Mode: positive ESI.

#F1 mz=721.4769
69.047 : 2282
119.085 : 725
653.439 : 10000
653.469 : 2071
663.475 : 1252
Low-mass fragments fit 119.085 C9H11+. Formula candidates: C41H70O8P+ (81% of fragment height). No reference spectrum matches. RT 2295 s.

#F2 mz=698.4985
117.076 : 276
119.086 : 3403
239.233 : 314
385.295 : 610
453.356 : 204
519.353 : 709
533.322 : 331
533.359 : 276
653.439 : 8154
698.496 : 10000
Losses from the precursor: C2H7N to 653.439. Low-mass fragments fit 119.086 C9H11+. No confident formula. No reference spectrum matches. RT 2297 s.

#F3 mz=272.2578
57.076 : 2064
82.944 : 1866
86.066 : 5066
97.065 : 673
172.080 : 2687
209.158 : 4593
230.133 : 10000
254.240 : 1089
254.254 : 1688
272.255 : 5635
Ion formula probably C16H34NO2+. RT 2299 s.

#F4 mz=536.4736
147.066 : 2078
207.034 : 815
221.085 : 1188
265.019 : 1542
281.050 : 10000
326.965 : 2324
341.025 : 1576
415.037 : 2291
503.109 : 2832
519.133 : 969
Reads as siloxane background ion. (p = 0.95). RT 2299 s.

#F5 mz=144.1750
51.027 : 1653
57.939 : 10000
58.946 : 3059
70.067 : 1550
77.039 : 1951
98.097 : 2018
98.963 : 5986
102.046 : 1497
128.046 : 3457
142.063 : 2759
No confident formula. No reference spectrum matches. RT 2301 s.

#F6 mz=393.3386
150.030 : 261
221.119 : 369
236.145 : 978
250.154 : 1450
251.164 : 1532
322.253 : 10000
Formula candidates: C25H45O3+ (56% of fragment height). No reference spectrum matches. RT 2302 s.

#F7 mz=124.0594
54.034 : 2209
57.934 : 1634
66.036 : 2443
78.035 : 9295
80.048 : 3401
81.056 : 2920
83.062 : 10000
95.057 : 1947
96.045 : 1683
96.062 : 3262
No confident formula. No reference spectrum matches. RT 2304 s.

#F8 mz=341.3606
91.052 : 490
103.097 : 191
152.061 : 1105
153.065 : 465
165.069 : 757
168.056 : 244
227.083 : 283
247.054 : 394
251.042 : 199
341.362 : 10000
Low-mass fragments fit 103.097 C3H11N4+. No confident formula. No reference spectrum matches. RT 2305 s.

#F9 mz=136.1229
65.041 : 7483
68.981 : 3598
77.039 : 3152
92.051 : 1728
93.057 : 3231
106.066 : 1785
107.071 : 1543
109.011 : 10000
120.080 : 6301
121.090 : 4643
No confident formula. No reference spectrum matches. RT 2310 s.

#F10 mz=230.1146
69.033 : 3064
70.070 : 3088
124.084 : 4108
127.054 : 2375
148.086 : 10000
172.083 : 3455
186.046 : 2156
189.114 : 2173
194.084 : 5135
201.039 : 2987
No confident formula. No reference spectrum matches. RT 2318 s.

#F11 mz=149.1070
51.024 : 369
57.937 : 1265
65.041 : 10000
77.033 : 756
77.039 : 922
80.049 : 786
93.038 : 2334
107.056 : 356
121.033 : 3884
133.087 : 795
Ion formula probably C9H13N2+. This spectrum alone may not be enough to confirm it. Much of the strong signal is not assigned to this ion. RT 2320 s.

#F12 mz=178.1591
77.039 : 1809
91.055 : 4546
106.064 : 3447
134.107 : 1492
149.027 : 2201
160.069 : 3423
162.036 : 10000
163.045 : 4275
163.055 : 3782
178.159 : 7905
Low-mass fragments fit 91.055 C7H7+, 77.039 C6H5+. Commonly read as 91.055 (benzyl or tropylium), though other structures fit. No confident formula. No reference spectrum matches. RT 2331 s.

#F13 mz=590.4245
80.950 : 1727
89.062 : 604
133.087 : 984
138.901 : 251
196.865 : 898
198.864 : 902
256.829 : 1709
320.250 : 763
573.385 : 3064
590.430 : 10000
Ion formula probably C31H60NO9+. RT 2331 s.

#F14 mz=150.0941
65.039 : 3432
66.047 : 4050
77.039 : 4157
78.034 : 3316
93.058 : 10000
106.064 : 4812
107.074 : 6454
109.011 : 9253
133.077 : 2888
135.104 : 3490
No confident formula. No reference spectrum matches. RT 2338 s.

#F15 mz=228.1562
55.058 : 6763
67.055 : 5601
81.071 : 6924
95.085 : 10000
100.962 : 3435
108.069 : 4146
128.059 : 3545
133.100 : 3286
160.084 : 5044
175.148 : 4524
No confident formula. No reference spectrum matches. RT 2341 s.

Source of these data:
Source given for the study: vinegar
Instrument: Agilent 5977B,  TripleTOF5600
Material: commercial vinegar
Study: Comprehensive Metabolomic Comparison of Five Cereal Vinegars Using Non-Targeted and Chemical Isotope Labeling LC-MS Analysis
